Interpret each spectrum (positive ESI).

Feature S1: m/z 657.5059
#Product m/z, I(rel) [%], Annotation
261.2194, 2, 
327.2511, 21, 
335.2601, 2, 
339.2885, 3, 
355.2832, 42, 
369.3525, 3, C27H45+
516.4239, 26, 
599.5003, 9, 
617.4093, 1, 
617.5099, 57, 
657.5039, 100, precursor
Annotation: Best ion formula, uncertain: C39H70NaO6+. It comes off at 6.1 min.

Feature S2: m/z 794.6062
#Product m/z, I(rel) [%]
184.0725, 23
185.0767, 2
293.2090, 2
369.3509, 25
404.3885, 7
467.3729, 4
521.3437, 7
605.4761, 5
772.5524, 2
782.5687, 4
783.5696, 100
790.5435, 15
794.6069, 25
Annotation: Best ion formula, uncertain: C46H85NO7P+. Some main peaks are unassigned, so the spectrum may be mixed. It comes off at 6.1 min.

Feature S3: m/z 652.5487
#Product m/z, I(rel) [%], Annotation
243.2100, 4, 
261.2206, 9, C18H29O+
317.2475, 3, 
335.2569, 12, C21H35O3+
339.2887, 19, C21H39O3+
369.3504, 13, 
599.5016, 60, C39H67O4+ (2 H2O + NH3 lost)
617.5123, 100, C39H69O5+ (H2O + NH3 lost)
635.5120, 3, 
652.5478, 13, precursor
Annotation: Best ion formula, uncertain: C39H74NO6+. It comes off at 6.1 min.

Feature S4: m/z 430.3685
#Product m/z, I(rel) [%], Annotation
136.0748, 14, C8H10NO+
161.0591, 2, 
164.0698, 64, C9H10NO2+
165.0906, 2, 
166.0853, 20, C9H12NO2+
178.0853, 7, C10H12NO2+
189.0885, 1, 
206.1149, 2, 
430.3667, 100, precursor
Annotation: Best ion formula, uncertain: C28H48NO2+. Estimated probability 0.84. It comes off at 6.2 min.

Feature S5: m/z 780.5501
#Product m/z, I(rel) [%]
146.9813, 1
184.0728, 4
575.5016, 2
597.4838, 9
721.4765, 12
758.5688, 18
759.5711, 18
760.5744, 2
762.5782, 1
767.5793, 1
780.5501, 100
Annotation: Best ion formula, uncertain: C42H80NNaO8P+. It comes off at 6.4 min.

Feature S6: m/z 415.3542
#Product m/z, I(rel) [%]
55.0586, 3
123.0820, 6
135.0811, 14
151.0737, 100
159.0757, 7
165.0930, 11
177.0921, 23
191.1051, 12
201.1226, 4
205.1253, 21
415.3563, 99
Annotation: By mass alone: 159.0757 C6H11N2O3+, 135.0811 C9H11O+. It comes off at 6.6 min.

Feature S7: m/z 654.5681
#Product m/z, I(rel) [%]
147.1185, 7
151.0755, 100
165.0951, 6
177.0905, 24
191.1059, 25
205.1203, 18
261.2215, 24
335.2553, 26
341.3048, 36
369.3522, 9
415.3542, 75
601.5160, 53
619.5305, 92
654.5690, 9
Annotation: Neutral losses: H2O + NH3 to 619.5305. It comes off at 6.6 min.

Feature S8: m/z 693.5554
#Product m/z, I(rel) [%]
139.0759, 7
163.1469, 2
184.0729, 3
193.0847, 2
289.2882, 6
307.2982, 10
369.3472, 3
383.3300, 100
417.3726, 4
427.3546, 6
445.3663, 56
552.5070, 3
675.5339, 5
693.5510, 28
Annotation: By mass alone: 139.0759 C8H11O2+. Formula candidates: C44H73N2O4+ 0.16. It comes off at 6.8 min.

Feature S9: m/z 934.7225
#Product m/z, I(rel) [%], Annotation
184.0724, 11, C5H15NO4P+
293.2117, 2, 
589.4785, 3, 
605.4755, 5, 
643.4554, 4, 
734.5673, 8, C40H81NO8P+
760.5797, 3, 
768.5846, 24, C44H83NO7P+ (C11H18O lost)
792.5880, 100, C46H83NO7P+ (C9H18O lost)
865.6923, 3, 
881.6830, 5, 
899.6948, 4, 
934.7298, 42, precursor
Annotation: Best ion formula, uncertain: C55H101NO8P+. It comes off at 6.9 min.

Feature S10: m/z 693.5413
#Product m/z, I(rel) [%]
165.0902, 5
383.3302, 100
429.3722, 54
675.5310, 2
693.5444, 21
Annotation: Formula candidates: C45H73O5+ 0.61; C40H73N2O7+ 0.26. The first would be C45H72O5 as [M+H]+. Assuming C45H73O5+: fragment formulas: 429.3722 C29H49O2+, 383.3302 C27H43O+, 165.0902 C10H13O2+. It comes off at 7.0 min.

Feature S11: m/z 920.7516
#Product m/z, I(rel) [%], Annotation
529.3873, 8, 
611.4665, 15, 
629.4730, 9, 
727.5840, 8, 
753.6005, 17, 
767.6161, 35, 
785.6270, 18, 
786.5987, 9, 
797.6470, 41, C47H89O9+ (C8H13N lost)
808.5809, 12, 
849.6955, 26, C55H93O6+ (H9NO3 lost)
867.7061, 100, C55H95O7+ (2 H2O + NH3 lost)
885.7129, 27, C55H97O8+ (H2O + NH3 lost)
920.7520, 95, precursor
Annotation: Best ion formula, uncertain: C55H102NO9+. It comes off at 7.2 min.

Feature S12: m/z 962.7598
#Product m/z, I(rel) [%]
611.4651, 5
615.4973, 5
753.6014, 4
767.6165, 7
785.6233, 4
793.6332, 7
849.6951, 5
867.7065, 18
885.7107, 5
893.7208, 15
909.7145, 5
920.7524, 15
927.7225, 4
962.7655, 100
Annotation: Neutral losses: H2O + NH3 to 927.7225, C2H2O to 920.7524. It comes off at 7.2 min.

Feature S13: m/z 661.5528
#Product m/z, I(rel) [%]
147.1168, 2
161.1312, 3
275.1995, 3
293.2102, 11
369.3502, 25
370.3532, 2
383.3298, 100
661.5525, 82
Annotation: Formula candidates: C45H73O3+ 0.78; C40H73N2O5+ 0.20. The first would be C45H72O3 as [M+H]+. Assuming C45H73O3+: fragments: 383.3298 C27H43O+, 369.3502 C27H45+, 293.2102 C18H29O3+. It comes off at 7.4 min.

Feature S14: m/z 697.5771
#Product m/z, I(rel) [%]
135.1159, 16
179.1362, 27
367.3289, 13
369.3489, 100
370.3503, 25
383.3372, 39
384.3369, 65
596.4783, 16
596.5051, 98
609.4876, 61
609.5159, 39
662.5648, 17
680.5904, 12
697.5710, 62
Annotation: By mass alone: 135.1159 C10H15+. It comes off at 7.5 min.

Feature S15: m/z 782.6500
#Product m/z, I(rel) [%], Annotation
184.0727, 15, C9H12O4+•
227.1274, 11, C12H19O4+
293.2106, 8, C18H29O3+
367.3359, 21, C27H43+
369.3511, 100, C27H45+
483.3672, 19, C28H51O6+
491.3719, 8, 
509.3817, 30, C30H53O6+
577.5179, 17, C37H69O4+
677.5473, 24, 
712.5848, 46, C45H78NO5+ (CH10O3 lost)
747.6133, 19, C46H83O7+ (H2O + NH3 lost)
764.6405, 8, C46H86NO7+ (H2O lost)
782.6446, 96, precursor
Annotation: Best ion formula, uncertain: C46H88NO8+. Estimated probability 0.82. It comes off at 7.6 min.

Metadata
Source: Homo sapiens
Material: plasma
Dataset: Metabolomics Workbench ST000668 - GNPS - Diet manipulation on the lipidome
